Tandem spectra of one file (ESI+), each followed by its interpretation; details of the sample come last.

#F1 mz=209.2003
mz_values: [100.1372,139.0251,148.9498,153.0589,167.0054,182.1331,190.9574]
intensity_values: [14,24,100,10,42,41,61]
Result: Likely siloxane background ion. This scan alone may not settle the call. (p = 0.93). tR 1974 s.

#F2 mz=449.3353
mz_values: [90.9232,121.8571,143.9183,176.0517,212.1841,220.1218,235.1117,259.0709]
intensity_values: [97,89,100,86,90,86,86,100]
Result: Ion formula probably C26H45N2O4+. This scan alone may not settle the call. tR 1974 s.

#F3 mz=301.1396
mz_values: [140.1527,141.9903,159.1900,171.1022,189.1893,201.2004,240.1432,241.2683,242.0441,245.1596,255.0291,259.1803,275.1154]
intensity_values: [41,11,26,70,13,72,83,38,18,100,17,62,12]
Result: Ion formula probably C16H22NaO4+. This scan alone may not settle the call. tR 1977 s.

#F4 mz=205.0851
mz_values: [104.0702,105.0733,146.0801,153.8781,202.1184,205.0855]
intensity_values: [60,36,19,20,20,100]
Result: Ion formula probably C12H13O3+. This scan alone may not settle the call. tR 1980 s.

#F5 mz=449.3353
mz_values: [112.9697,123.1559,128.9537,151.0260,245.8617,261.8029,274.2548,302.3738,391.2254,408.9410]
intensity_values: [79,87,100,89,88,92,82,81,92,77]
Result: Ion formula probably C26H45N2O4+. This scan alone may not settle the call. tR 1984 s.

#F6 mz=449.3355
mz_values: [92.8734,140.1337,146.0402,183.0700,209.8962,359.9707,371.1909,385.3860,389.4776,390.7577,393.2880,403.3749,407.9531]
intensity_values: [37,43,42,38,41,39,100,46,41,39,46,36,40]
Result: Ion formula probably C26H45N2O4+. This scan alone may not settle the call. tR 1994 s.

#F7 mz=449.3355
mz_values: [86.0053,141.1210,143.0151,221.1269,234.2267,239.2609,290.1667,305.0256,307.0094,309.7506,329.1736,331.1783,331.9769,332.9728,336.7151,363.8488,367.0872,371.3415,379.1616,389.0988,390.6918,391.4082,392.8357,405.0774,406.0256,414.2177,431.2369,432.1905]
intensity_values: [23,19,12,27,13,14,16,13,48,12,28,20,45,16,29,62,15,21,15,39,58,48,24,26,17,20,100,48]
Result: Ion formula probably C26H45N2O4+. This scan alone may not settle the call. Some main peaks are unassigned, so the spectrum may be mixed. tR 1995 s.

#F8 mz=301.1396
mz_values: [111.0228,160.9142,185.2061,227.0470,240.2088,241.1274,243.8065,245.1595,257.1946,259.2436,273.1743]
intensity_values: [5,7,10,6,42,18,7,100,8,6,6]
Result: Ion formula probably C16H22NaO4+. This scan alone may not settle the call. tR 1997 s.

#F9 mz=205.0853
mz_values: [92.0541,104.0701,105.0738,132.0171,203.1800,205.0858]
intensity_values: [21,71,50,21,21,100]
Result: Ion formula probably C12H13O3+. This scan alone may not settle the call. tR 2000 s.

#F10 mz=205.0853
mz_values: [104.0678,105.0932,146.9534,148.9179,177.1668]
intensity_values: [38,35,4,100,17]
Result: Ion formula probably C12H13O3+. This scan alone may not settle the call. Some main peaks are unassigned, so the spectrum may be mixed. tR 2001 s.

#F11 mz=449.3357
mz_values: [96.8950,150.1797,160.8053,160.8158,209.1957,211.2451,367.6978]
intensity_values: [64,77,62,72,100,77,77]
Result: Ion formula probably C26H45N2O4+. This scan alone may not settle the call. tR 2004 s.

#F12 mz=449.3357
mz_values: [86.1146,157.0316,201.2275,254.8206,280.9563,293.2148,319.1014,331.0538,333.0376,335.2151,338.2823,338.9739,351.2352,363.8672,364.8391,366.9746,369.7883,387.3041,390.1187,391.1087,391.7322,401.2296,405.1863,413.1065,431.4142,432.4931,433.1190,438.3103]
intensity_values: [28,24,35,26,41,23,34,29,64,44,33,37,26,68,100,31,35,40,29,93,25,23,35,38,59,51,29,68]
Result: Ion formula probably C26H45N2O4+. This scan alone may not settle the call. tR 2005 s.

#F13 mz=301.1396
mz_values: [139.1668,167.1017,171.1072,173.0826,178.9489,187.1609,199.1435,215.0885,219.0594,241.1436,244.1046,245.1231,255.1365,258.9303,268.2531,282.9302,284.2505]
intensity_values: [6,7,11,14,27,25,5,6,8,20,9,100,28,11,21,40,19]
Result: Ion formula probably C16H22NaO4+. This scan alone may not settle the call. tR 2006 s.

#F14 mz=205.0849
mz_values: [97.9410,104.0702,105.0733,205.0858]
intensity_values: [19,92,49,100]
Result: Ion formula probably C12H13O3+. This scan alone may not settle the call. tR 2010 s.

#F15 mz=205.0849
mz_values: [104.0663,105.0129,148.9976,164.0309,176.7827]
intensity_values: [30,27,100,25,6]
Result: Ion formula C12H13O3+; adduct and structure open. Possibly formed in the source. Some main peaks are unassigned, so the spectrum may be mixed. tR 2011 s.

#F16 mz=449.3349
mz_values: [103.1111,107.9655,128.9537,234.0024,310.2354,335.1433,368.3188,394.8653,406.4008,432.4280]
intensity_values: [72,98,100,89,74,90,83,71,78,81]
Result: Ion formula probably C26H45N2O4+. This scan alone may not settle the call. tR 2013 s.

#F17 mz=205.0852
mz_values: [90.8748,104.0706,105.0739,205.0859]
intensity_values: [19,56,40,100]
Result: Ion formula probably C12H13O3+. This scan alone may not settle the call. tR 2019 s.

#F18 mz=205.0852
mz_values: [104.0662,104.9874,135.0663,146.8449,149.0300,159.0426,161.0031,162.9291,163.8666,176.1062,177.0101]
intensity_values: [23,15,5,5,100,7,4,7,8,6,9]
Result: Ion formula probably C12H13O3+. This scan alone may not settle the call. Some main peaks are unassigned, so the spectrum may be mixed. tR 2020 s.

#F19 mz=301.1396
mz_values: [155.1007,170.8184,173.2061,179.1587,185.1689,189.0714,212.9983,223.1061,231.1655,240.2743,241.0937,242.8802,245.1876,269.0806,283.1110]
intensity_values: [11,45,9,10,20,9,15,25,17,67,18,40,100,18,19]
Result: Ion formula probably C16H22NaO4+. This scan alone may not settle the call. tR 2026 s.

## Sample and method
Acquired on: LTQ Velos ETD
Sample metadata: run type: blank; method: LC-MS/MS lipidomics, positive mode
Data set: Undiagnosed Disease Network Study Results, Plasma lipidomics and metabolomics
